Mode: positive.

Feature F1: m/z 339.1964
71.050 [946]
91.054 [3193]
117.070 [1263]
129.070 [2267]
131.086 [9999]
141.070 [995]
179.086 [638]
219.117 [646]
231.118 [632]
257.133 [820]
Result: Fragment formulas: 131.086 C10H11+, 129.070 C10H9+, 91.054 C7H7+. Likely formula C22H26O3 ([M+H]+, ion C22H27O3+). Eluted at 307 s.

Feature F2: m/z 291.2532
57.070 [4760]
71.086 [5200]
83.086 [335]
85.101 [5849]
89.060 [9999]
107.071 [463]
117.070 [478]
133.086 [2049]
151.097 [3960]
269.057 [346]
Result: [M+H]+ of C16H34O4; a weak lead is 2-[2-(2-decoxyethoxy)ethoxy]ethanol, CCCCCCCCCCOCCOCCOCCO or something close to it. Class: Organooxygen compounds. Eluted at 307 s.
Candidates for C16H34O4 [M+H]+, with the chance of each: 2-[2-(2-decoxyethoxy)ethoxy]ethanol, CCCCCCCCCCOCCOCCOCCO, p=0.53; 2-[2-(2-decan-2-yloxyethoxy)ethoxy]ethanol, CCCCCCCCC(C)OCCOCCOCCO, p=0.04; not listed, p=0.43

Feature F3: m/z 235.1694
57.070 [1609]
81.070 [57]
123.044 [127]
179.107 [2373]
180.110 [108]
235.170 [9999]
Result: Peaks explained: 179.107 C11H15O2+, 123.044 C7H7O2+, 57.070 C4H9+. [M+H]+ of C15H22O2; a weak lead is 3,5-Ditert-butyl-4-hydroxybenzaldehyde, CC(C)(C)c1cc(C=O)cc(C(C)(C)C)c1O or something close to it. Eluted at 312 s.
Candidates for C15H22O2 [M+H]+, with the chance of each: 3,5-Ditert-butyl-4-hydroxybenzaldehyde, CC(C)(C)c1cc(C=O)cc(C(C)(C)C)c1O, p=0.44; 3,5-Di-tert-butylsalicylaldehyde, CC(C)(C)c1cc(C=O)c(O)c(C(C)(C)C)c1, p=0.06; not listed, p=0.50

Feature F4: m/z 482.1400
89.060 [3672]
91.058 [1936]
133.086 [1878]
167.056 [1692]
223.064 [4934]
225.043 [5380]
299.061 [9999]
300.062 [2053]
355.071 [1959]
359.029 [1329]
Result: Likely siloxane background ion. Eluted at 313 s.

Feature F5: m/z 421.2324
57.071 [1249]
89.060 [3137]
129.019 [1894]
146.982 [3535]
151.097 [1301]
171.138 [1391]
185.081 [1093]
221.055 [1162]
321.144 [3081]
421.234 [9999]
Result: Fragments with one fitting formula: 89.060 C4H9O2+, 57.071 C4H9+. Possible markers: 89.060 (polyethylene glycol unit). Eluted at 317 s.

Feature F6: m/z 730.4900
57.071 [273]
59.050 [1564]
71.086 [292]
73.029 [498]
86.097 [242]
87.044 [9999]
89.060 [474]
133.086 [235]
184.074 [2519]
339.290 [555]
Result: Ranked ion formulas (unconfirmed): C42H68NO9+ (97% of fragment height). Fragments with one fitting formula: 87.044 C4H7O2+, 59.050 C3H7O+. Eluted at 323 s.

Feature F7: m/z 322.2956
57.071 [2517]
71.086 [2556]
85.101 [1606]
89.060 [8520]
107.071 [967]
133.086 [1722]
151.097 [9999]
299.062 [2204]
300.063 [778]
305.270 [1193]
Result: Fragment formulas: 305.270 C17H37O4+, 151.097 C6H15O4+, 107.071 C4H11O3+, 85.101 C6H13+, 71.086 C5H11+, 57.071 C4H9+. Likely 2-[2-(2-undecoxyethoxy)ethoxy]ethanol, CCCCCCCCCCCOCCOCCOCCO or a close isomer (C17H36O4, [M+NH4]+). Eluted at 323 s.
Candidates for C17H36O4 [M+NH4]+, with the chance of each: 2-[2-(2-undecoxyethoxy)ethoxy]ethanol, CCCCCCCCCCCOCCOCCOCCO, p=0.71; not listed, p=0.29

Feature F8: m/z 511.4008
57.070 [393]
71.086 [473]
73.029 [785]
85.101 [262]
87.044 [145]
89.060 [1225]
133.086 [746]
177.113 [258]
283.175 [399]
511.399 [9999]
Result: Fragments with one fitting formula: 89.060 C4H9O2+, 85.101 C6H13+, 73.029 C3H5O2+, 71.086 C5H11+, 57.070 C4H9+. Possible markers: 89.060 (polyethylene glycol unit). Eluted at 324 s.

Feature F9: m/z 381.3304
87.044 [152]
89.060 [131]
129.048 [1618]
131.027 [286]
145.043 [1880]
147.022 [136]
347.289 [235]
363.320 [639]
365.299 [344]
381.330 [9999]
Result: Losses from the precursor: H2O to 363.320. Fragments with one fitting formula: 89.060 C4H9O2+, 87.044 C4H7O2+. Eluted at 326 s.

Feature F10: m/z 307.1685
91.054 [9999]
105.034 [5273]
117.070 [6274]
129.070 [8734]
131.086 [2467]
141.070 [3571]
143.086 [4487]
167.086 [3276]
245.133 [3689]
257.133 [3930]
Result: Likely formula C21H22O2 ([M+H]+, ion C21H23O2+). Eluted at 326 s.

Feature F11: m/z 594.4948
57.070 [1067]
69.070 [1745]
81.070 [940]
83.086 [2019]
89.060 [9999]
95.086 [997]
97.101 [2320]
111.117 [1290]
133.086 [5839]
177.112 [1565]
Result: Main product ions: 97.101 C7H13+, 83.086 C6H11+. [M+NH4]+ of C32H64O8; a weak lead is CCCCCCCCC=CCCCCCCCCOCCOCCOCCOCCOCCOCCOCCO or something close to it. Eluted at 326 s.
Candidates for C32H64O8 [M+NH4]+, with the chance of each: CCCCCCCCC=CCCCCCCCCOCCOCCOCCOCCOCCOCCOCCO, p=0.60; not listed, p=0.40

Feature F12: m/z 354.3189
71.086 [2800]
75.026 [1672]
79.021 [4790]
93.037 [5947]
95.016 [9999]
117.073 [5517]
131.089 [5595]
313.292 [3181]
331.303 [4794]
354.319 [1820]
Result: Fragments with one fitting formula: 71.086 C5H11+. Eluted at 326 s.

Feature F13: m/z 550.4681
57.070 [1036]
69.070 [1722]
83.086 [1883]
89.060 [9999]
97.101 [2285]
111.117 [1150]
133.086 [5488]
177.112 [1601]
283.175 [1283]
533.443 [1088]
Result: Peaks explained: 283.175 C12H27O7+, 97.101 C7H13+, 83.086 C6H11+, 69.070 C5H9+. [M+NH4]+ of C30H60O7; a weak lead is CCCCCCCCC=CCCCCCCCCOCCOCCOCCOCCOCCOCCO or something close to it. Eluted at 328 s.
Candidates for C30H60O7 [M+NH4]+, with the chance of each: CCCCCCCCC=CCCCCCCCCOCCOCCOCCOCCOCCOCCO, p=0.63; not listed, p=0.37

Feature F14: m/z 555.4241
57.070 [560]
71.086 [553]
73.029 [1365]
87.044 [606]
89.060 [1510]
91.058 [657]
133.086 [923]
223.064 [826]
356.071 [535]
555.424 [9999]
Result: Fragments with one fitting formula: 89.060 C4H9O2+, 87.044 C4H7O2+, 73.029 C3H5O2+, 71.086 C5H11+, 57.070 C4H9+. Possible markers: 89.060 (polyethylene glycol unit). Eluted at 329 s.

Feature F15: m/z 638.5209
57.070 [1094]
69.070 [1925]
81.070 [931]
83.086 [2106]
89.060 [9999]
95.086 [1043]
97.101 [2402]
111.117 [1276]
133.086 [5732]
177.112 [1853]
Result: Peaks explained: 111.117 C8H15+, 97.101 C7H13+, 83.086 C6H11+, 69.070 C5H9+. [M+NH4]+ of C34H68O9; a weak lead is CCCCCCCCC=CCCCCCCCCOCCOCCOCCOCCOCCOCCOCCOCCO or something close to it. Eluted at 331 s.
Candidates for C34H68O9 [M+NH4]+, with the chance of each: CCCCCCCCC=CCCCCCCCCOCCOCCOCCOCCOCCOCCOCCOCCO, p=0.53; CCCCCCCCC=CCCCCCCCCC(O)COCCOCCOCCOCCOCCOCCOCCO, p=0.06; not listed, p=0.41

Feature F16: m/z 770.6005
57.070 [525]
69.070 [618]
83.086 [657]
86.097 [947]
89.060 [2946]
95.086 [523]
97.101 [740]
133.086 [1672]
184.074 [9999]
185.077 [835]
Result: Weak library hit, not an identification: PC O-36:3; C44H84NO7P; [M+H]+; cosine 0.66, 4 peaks. Fragments with one fitting formula: 97.101 C7H13+, 89.060 C4H9O2+, 86.097 C5H12N+, 83.086 C6H11+, 69.070 C5H9+. Possible markers: 89.060 (polyethylene glycol unit). Eluted at 331 s.

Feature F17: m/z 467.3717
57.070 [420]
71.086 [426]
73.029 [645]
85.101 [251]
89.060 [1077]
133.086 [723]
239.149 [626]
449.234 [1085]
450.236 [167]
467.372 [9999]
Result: Tentative composition C28H51O5+. A better scan would help confirm this. Eluted at 331 s.

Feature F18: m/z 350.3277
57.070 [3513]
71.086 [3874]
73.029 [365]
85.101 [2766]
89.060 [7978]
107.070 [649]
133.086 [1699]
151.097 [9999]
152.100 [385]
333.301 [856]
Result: [M+NH4]+ of C19H40O4; a weak lead is 2-[2-(2-tridecoxyethoxy)ethoxy]ethanol, CCCCCCCCCCCCCOCCOCCOCCO or something close to it. Eluted at 332 s.
Candidates for C19H40O4 [M+NH4]+, with the chance of each: 2-[2-(2-tridecoxyethoxy)ethoxy]ethanol, CCCCCCCCCCCCCOCCOCCOCCO, p=0.59; 2-[2-[2-(11-methyldodecoxy)ethoxy]ethoxy]ethanol, CC(C)CCCCCCCCCCOCCOCCOCCO, p=0.07; not listed, p=0.34

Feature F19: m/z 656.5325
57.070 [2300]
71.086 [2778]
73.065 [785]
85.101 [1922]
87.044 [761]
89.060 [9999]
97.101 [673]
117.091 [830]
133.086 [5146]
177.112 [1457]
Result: Main product ions: 117.091 C6H13O2+, 85.101 C6H13+, 71.086 C5H11+, 57.070 C4H9+. Likely CCCCCCCCCCCCCCCCOCCOCCOCCOCCOCCOCCOCCOCCOCCO or a close isomer (C34H70O10, [M+NH4]+). Eluted at 332 s.
Candidates for C34H70O10 [M+NH4]+, with the chance of each: CCCCCCCCCCCCCCCCOCCOCCOCCOCCOCCOCCOCCOCCOCCO, p=0.71; not listed, p=0.29

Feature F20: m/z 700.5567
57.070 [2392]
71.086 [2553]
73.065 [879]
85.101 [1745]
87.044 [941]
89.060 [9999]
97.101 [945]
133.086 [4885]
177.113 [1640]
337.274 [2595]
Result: [M+NH4]+ of C36H74O11; a weak lead is CCCCCCCCCCCCCCCCOCCOCCOCCOCCOCCOCCOCCOCCOCCOCCO or something close to it. Class: Organooxygen compounds. Eluted at 333 s.
Candidates for C36H74O11 [M+NH4]+, with the chance of each: CCCCCCCCCCCCCCCCOCCOCCOCCOCCOCCOCCOCCOCCOCCOCCO, p=0.40; not listed, p=0.60

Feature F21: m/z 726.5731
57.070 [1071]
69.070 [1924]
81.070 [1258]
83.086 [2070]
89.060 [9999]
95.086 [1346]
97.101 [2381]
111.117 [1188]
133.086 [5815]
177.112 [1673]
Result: [M+NH4]+ of C38H76O11; a weak lead is CCCCCCCCC=CCCCCCCCCOCCOCCOCCOCCOCCOCCOCCOCCOCCOCCO or something close to it. Class: Organooxygen compounds. Eluted at 334 s.
Candidates for C38H76O11 [M+NH4]+, with the chance of each: CCCCCCCCC=CCCCCCCCCOCCOCCOCCOCCOCCOCCOCCOCCOCCOCCO, p=0.63; not listed, p=0.37

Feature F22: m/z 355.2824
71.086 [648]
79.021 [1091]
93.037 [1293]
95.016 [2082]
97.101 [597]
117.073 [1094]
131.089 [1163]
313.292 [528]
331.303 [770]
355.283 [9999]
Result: Ion formula C21H39O4+; adduct and structure open. A better scan would help confirm this. Eluted at 334 s.

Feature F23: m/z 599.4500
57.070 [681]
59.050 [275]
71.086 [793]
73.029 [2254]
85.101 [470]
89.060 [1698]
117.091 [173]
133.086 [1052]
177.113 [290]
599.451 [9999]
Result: [M+Na]+ of C32H64O8; a weak lead is CCCCCCCCC=CCCCCCCCCOCCOCCOCCOCCOCCOCCOCCO or something close to it. Another ion of the same compound would help confirm this. Eluted at 335 s.

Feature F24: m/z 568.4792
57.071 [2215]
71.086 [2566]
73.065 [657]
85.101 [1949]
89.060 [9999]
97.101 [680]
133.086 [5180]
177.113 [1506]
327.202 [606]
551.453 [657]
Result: [M+NH4]+ of C30H62O8; a weak lead is CCCCCCCCCCCCCCCCOCCOCCOCCOCCOCCOCCOCCO or something close to it. Class: Organooxygen compounds. Eluted at 336 s.
Candidates for C30H62O8 [M+NH4]+, with the chance of each: CCCCCCCCCCCCCCCCOCCOCCOCCOCCOCCOCCOCCO, p=0.66; not listed, p=0.34

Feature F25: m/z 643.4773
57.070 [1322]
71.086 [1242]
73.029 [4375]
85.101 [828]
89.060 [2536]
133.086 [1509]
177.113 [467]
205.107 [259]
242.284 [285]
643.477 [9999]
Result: Fragments with one fitting formula: 89.060 C4H9O2+, 85.101 C6H13+, 73.029 C3H5O2+, 71.086 C5H11+, 57.070 C4H9+. Possible markers: 89.060 (polyethylene glycol unit). Eluted at 337 s.

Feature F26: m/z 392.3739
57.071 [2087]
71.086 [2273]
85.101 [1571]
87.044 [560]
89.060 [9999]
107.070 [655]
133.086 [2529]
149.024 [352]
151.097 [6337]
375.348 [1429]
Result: Losses from the precursor: NH3 to 375.348. Fragments with one fitting formula: 107.070 C4H11O3+, 89.060 C4H9O2+, 85.101 C6H13+, 71.086 C5H11+, 57.071 C4H9+. Possible markers: 89.060 (polyethylene glycol unit). Eluted at 338 s.

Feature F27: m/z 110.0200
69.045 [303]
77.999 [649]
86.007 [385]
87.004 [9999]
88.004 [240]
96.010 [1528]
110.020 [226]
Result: Reads as magnesium adduct ion (MgC2H7O2Na+). Eluted at 338 s.

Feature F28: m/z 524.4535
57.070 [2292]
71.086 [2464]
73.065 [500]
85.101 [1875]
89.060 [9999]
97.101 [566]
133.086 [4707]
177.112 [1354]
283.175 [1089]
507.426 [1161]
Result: [M+NH4]+ of C28H58O7; a weak lead is CCCCCCCCCCCCCCCCOCCOCCOCCOCCOCCOCCO or something close to it. Eluted at 339 s.
Candidates for C28H58O7 [M+NH4]+, with the chance of each: CCCCCCCCCCCCCCCCOCCOCCOCCOCCOCCOCCO, p=0.66; not listed, p=0.34

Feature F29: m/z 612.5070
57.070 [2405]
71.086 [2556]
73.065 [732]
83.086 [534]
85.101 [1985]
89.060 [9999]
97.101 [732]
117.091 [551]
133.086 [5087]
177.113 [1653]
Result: [M+NH4]+ of C32H66O9; a weak lead is CCCCCCCCCCCCCCCCOCCOCCOCCOCCOCCOCCOCCOCCO or something close to it. Class: Organooxygen compounds. Eluted at 340 s.
Candidates for C32H66O9 [M+NH4]+, with the chance of each: CCCCCCCCCCCCCCCCOCCOCCOCCOCCOCCOCCOCCOCCO, p=0.70; not listed, p=0.30

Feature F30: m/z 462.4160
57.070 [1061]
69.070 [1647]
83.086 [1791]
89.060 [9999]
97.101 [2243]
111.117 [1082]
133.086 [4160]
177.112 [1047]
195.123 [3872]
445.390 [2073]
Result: Fragment formulas: 445.390 C26H53O5+, 195.123 C8H19O5+, 111.117 C8H15+, 97.101 C7H13+, 83.086 C6H11+, 69.070 C5H9+. [M+NH4]+ of C26H52O5; a weak lead is 2-[2-[2-(2-octadec-9-enoxyethoxy)ethoxy]ethoxy]ethanol, CCCCCCCCC=CCCCCCCCCOCCOCCOCCOCCO or something close to it. Class: Organooxygen compounds. Eluted at 340 s.
Candidates for C26H52O5 [M+NH4]+, with the chance of each: 2-[2-[2-(2-octadec-9-enoxyethoxy)ethoxy]ethoxy]ethanol, CCCCCCCCC=CCCCCCCCCOCCOCCOCCOCCO, p=0.62; not listed, p=0.38

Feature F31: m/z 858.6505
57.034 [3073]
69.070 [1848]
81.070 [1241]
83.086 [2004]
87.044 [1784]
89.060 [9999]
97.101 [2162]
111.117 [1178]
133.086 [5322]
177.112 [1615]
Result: Peaks explained: 133.086 C6H13O3+, 89.060 C4H9O2+. Likely formula C44H88O14 ([M+NH4]+, ion C44H92NO14+). Eluted at 341 s.
Candidates for C44H88O14 [M+NH4]+, with the chance of each: CCCCCCCCC=CCCCCCCCCOCCOCCOCCOCCOCCOCCOCCOCCOCCOCCOCCOCCOCCO (in silico), p=0.14; not listed, p=0.86

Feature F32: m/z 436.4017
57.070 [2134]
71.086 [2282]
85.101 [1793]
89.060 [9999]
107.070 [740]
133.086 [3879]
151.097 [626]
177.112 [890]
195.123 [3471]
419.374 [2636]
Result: Likely 2-[2-[2-(2-hexadecoxyethoxy)ethoxy]ethoxy]ethanol, CCCCCCCCCCCCCCCCOCCOCCOCCOCCO or a close isomer (C24H50O5, [M+NH4]+). Eluted at 342 s.
Candidates for C24H50O5 [M+NH4]+, with the chance of each: 2-[2-[2-(2-hexadecoxyethoxy)ethoxy]ethoxy]ethanol, CCCCCCCCCCCCCCCCOCCOCCOCCOCCO, p=0.71; not listed, p=0.29

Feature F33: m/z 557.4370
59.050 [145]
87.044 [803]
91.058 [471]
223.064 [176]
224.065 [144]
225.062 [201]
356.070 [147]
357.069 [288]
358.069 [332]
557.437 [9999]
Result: Fragments with one fitting formula: 87.044 C4H7O2+, 59.050 C3H7O+. Eluted at 343 s.

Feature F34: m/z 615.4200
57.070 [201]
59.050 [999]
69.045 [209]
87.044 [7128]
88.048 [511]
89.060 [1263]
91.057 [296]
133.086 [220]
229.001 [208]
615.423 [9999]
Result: Tentative composition C32H64KO8+. Another ion of the same compound would help confirm this. Eluted at 346 s.

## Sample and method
Mass spectrometer: Q Exactive
Sample: run type: blank; method: C18 positive ESI, Q Exactive
Dataset: Amerindians UrbanizationGradient
Repository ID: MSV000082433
